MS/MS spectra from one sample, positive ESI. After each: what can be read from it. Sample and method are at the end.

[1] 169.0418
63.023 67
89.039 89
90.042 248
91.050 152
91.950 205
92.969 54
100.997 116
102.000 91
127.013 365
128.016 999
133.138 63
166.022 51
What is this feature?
Unknown. Observed at 2.3 min. CE 53.

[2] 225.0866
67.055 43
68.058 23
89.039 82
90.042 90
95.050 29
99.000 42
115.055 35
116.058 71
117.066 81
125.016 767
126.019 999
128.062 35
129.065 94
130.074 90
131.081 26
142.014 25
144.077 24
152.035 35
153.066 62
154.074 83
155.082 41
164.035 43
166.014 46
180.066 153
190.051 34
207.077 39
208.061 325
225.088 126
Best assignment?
Ion formula C12H15ClNO+; adduct and structure open. The selected precursor is its M+1 isotope peak. Observed at 2.4 min. CE 53.

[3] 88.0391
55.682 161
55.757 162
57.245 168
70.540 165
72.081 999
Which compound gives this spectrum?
Ion formula C3H6NO2+; adduct and structure open. May be an in-source fragment. Much of the strong signal is not assigned to this ion. Observed at 2.4 min. CE 53.

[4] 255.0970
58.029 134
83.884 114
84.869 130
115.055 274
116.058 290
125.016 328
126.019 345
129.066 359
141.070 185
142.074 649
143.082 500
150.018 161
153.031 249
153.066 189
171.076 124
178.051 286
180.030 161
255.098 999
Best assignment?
Ion formula C13H17ClNO2+; adduct and structure open. The selected precursor is its M+1 isotope peak. Observed at 2.4 min. CE 53.

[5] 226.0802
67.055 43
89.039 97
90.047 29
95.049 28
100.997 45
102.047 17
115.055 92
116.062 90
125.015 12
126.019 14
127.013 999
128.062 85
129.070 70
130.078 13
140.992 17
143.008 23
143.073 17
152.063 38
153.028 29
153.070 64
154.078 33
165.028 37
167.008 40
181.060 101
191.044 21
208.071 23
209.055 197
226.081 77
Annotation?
Ion formula C12H15ClNO+; adduct and structure open. The selected precursor is its M+2 isotope peak. Observed at 2.4 min. CE 53.

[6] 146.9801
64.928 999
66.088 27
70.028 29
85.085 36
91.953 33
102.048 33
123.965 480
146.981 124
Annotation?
Likely inorganic or metal-containing ion. Observed at 2.4 min. CE 53.

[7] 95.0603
54.034 999 C3H4N+ (loss of C2H3N)
55.042 31
60.213 19
60.696 19
79.666 19
83.645 19
84.304 22
Best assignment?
Ion formula C5H7N2+; adduct and structure open. Observed at 2.4 min. CE 53.

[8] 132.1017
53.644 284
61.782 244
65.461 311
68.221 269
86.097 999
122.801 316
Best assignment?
Ion formula C6H14NO2+; adduct and structure open. This scan alone may not settle the call. Much of the strong signal is not assigned to this ion. Observed at 2.4 min. CE 53.

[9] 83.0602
56.050 999 C3H6N+ (loss of HCN)
57.883 189
What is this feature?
C4H7N2+; most likely C4H6N2 as [M+H]+. No structure assigned. This scan alone may not settle the call. Observed at 2.4 min. CE 53.
Candidates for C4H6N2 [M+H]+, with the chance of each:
Fomepizole, Cc1cn[nH]c1, p=37%
1-Methylimidazole, Cn1ccnc1, p=11%
4-methylimidazole, Cc1cnc[nH]1, p=5%
other, p=47%

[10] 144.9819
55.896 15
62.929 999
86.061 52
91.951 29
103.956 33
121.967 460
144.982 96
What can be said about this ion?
Likely inorganic or metal-containing ion. Observed at 2.4 min. CE 53.

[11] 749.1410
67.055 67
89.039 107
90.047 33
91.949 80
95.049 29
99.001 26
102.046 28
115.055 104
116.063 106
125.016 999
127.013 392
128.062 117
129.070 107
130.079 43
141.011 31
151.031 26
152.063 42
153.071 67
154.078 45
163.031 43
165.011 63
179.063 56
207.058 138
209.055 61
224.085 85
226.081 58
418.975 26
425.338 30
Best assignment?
Unknown. Observed at 2.3 min. CE 53.

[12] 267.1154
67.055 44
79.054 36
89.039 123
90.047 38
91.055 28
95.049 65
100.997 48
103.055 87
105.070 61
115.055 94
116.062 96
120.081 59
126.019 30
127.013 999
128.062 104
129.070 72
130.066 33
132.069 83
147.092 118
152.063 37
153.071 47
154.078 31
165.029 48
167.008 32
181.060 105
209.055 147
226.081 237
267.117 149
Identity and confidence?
No annotation. Observed at 2.3 min. CE 53.

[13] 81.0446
51.778 45
53.998 159
54.034 999 C3H4N+ (loss of HCN)
54.557 53
59.283 39
81.045 320 C4H5N2+ precursor
Annotation?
C4H5N2+; most likely C4H4N2 as [M+H]+. No structure assigned. Observed at 2.3 min. CE 53.
Candidates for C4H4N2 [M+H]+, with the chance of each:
Pyrimidine, c1cncnc1, p=29%
Pyridazine, c1ccnnc1, p=7%
Pyrazine, c1cnccn1, p=7%
other, p=57%

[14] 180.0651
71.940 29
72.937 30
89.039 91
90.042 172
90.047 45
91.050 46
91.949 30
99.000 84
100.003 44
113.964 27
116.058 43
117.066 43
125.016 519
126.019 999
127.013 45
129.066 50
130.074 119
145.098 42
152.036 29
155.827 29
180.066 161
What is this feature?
Ion formula C11H12Cl+; adduct and structure open. The selected precursor is its M+1 isotope peak. Observed at 2.3 min. CE 53.

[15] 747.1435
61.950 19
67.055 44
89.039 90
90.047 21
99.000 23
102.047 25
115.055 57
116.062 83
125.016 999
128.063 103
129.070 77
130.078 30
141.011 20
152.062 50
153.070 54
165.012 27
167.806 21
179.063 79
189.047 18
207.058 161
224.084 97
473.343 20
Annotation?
Unassigned. Observed at 2.3 min. CE 53.

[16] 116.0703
70.065 999 C4H8N+ (loss of CH2O2)
71.013 377 C3H3O2+ (loss of C2H7N)
74.982 57
88.040 230 C3H6NO2+ (loss of C2H4)
91.874 63
116.071 161 C5H10NO2+ precursor
What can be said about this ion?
C5H10NO2+; most likely C5H9NO2 as [M+H]+. No structure assigned. Observed at 2.3 min. CE 53.
Candidates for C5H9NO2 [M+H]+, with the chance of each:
Proline, O=C(O)C1CCCN1, p=41%
other, p=59%

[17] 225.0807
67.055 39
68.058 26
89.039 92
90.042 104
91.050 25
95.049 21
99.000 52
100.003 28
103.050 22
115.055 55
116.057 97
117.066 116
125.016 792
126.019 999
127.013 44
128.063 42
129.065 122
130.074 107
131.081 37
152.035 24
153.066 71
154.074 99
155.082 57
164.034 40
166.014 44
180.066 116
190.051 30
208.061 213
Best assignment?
Not annotated. The spectrum may be mixed. Observed at 2.4 min. CE 53.

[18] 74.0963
56.289 52
57.045 47
58.066 157 C3H8N+ (loss of CH4)
59.073 58
74.097 999 C4H12N+ precursor
Best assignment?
Ion formula C4H12N+; adduct and structure open. Observed at 2.4 min. CE 53.
Candidates, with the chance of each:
Tetramethylammonium, C[N+](C)(C)C as [M]+, p=30%
N,N-Dimethylethylamine, CCN(C)C as [M+H]+, p=9%
other, p=61%

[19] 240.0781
78.060 113
89.039 210 C7H5+ (loss of C5H10ClNO2)
115.055 417 C9H7+ (loss of C3H8ClNO2)
116.063 168 C9H8+•
125.016 635 C7H6Cl+ (loss of C5H9NO2)
127.013 999
128.062 237 C10H8+•
129.071 174 C10H9+ (loss of C2H6ClNO2)
141.070 653 C11H9+ (loss of CH6ClNO2)
142.078 445 C11H10+•
152.062 361 C12H8+•
177.046 250 C11H10Cl+ (loss of CH5NO2)
205.043 161 C12H10ClO+ (loss of H2O + NH3)
208.813 123
240.079 306 C12H15ClNO2+ precursor
Best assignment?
Ion formula C12H15ClNO2+; adduct and structure open. Likely class: Benzene and substituted derivatives. Observed at 2.4 min. CE 53.

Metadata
Sample origin: Rattus norvegicus
Mass spectrometer: Thermo Q Exactive Orbitrap
Sample metadata: health: control (group housed); time: 3 weeks treatment; treatment: vehicle (saline); material: serum; group: Control; chromatography: HILIC; SeQuant ZIC-HILIC (150 x 2.1mm,5um)
Dataset: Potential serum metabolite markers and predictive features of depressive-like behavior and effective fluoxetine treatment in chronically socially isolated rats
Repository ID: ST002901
